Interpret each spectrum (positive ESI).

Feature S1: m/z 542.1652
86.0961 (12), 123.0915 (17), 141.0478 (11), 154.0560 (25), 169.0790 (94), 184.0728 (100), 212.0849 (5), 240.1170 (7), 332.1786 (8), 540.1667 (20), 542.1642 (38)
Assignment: By mass alone: 123.0915 C7H11N2+, 86.0961 C5H12N+. Retention 714 s.

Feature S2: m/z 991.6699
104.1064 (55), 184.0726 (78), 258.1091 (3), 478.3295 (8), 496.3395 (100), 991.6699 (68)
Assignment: Best ion formula, uncertain: C48H101N2O14P2+. Class: Glycerophospholipids. Retention 766 s.
Assigned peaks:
  104.1064 = C5H14NO+
  991.6699 = C48H101N2O14P2+ (precursor)

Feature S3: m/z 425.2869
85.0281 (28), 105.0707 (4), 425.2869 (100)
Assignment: Best ion formula, uncertain: C22H42NaO6+. This ion alone may not settle the call. Retention 943 s.
Assigned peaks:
  85.0281 = C4H5O2+
  425.2869 = C22H42NaO6+ (precursor)

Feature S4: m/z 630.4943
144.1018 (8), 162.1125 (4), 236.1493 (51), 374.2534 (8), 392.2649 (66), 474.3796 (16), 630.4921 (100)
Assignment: Best ion formula, uncertain: C35H68NO8+. Retention 937 s.
Assigned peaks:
  144.1018 = C7H14NO2+
  162.1125 = C7H16NO3+
  236.1493 = C10H22NO5+
  374.2534 = C19H36NO6+
  392.2649 = C19H38NO7+
  474.3796 = C26H52NO6+ (C9H16O2 lost)
  630.4921 = C35H68NO8+ (precursor)

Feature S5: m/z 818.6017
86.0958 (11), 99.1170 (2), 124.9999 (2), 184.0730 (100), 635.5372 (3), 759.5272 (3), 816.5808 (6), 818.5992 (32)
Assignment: Ion C48H85NO7P+, likely [M+H]+ of C48H84NO7P; structure open. Class: Glycerophospholipids. Retention 948 s.
Assigned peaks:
  86.0958 = C5H12N+
  818.5992 = C48H85NO7P+ (precursor)

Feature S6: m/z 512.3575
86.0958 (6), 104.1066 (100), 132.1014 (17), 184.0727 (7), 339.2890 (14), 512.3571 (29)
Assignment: Tentatively LDGCC 18:3, CCC=CCC=CCC=CCCCCCCCC(=O)OCC(O)COC(OCC[N+](C)(C)C)C(=O)[O-] or a related isomer (C28H49NO7, [M+H]+). A better scan would help confirm this. Retention 765 s.
Assigned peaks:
  86.0958 = C5H12N+
  104.1066 = C5H14NO+
  132.1014 = C6H14NO2+
  339.2890 = C21H39O3+ (C7H11NO4 lost)
  512.3571 = C28H50NO7+ (precursor)
Structure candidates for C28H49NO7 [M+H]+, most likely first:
  LDGCC 18:3, CCC=CCC=CCC=CCCCCCCCC(=O)OCC(O)COC(OCC[N+](C)(C)C)C(=O)[O-], p=0.25
  something else, p=0.75

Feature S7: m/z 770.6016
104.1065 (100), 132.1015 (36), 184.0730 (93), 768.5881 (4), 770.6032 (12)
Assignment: Composition C44H85NO7P+; not identified further. Class: Glycerophospholipids. Retention 1257 s.
Assigned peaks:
  104.1065 = C5H14NO+
  132.1015 = C6H14NO2+
  770.6032 = C44H85NO7P+ (precursor)

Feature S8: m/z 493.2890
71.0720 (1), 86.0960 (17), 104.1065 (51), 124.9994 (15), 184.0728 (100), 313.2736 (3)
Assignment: By mass alone: 104.1065 C5H14NO+, 86.0960 C5H12N+. Retention 762 s.

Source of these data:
Source: Orbicella faveolata
Mass spectrometer: impact II
Preparation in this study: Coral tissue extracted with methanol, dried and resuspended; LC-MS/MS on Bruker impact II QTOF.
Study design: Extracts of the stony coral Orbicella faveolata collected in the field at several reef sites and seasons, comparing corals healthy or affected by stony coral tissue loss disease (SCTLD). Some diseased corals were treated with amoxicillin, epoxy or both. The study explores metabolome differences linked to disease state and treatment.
Material: coral tissue extract
Health: healthy (SCTLD absent)
Setting: ECA
Time: Fall
Project: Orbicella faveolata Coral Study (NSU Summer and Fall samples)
